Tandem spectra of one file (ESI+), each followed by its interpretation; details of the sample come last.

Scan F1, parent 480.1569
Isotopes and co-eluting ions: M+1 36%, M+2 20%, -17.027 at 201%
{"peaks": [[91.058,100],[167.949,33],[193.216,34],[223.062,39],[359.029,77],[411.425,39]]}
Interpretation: Likely siloxane background ion. RT = 1.4 min

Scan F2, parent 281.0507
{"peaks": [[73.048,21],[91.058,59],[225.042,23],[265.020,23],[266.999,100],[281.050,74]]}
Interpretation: Likely siloxane background ion. RT = 1.5 min

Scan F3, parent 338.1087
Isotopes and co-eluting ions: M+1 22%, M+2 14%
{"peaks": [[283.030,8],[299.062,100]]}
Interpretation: Likely siloxane background ion. RT = 1.5 min

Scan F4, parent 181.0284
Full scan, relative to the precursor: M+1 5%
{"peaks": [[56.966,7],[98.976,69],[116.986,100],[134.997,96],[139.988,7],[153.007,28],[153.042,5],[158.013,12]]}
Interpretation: Probably not a sample metabolite as such: calcium adduct ion, CaC9H10Na+. RT = 1.5 min

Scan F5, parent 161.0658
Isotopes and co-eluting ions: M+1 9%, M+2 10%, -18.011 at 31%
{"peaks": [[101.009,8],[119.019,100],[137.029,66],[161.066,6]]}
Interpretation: Probably not a sample metabolite as such: magnesium adduct ion, MgC5H13O4+. RT = 1.5 min

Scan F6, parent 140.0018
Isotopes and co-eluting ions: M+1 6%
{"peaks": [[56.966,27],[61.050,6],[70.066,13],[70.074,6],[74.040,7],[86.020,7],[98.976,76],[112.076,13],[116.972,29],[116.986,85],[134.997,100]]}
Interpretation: Likely inorganic or metal-containing ion. RT = 1.5 min

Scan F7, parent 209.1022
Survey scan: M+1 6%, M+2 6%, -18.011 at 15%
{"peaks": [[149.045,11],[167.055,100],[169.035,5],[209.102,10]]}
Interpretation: Best ion formula, uncertain: C8H17O6+. RT = 1.5 min.
Possible structures for C8H16O6 [M+H]+ (probability): propan-2-yl (2S,3R,4R)-2,3,4,5-tetrahydroxypentanoate, CC(C)OC(=O)C(O)C(O)C(O)CO: 19%; not listed: 81%
Peaks: 209.102 C8H17O6+ precursor; 167.055 C5H11O6+; 149.045 C5H9O5+

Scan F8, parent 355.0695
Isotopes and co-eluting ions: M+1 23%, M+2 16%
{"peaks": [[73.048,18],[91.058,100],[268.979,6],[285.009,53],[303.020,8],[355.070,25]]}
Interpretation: Likely siloxane background ion. RT = 1.5 min

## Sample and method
Organism: Homo sapiens
Mass spectrometer: Thermo Scientific Q Exactive Orbitrap
This injection: material: cerebrospinal fluid; time: run-in end (before transplantation); treatment: intracerebroventricular transplantation of allogeneic neural stem cells; method: lipidomics positive mode; clinical group: secondary progressive multiple sclerosis; time group: REND
Study: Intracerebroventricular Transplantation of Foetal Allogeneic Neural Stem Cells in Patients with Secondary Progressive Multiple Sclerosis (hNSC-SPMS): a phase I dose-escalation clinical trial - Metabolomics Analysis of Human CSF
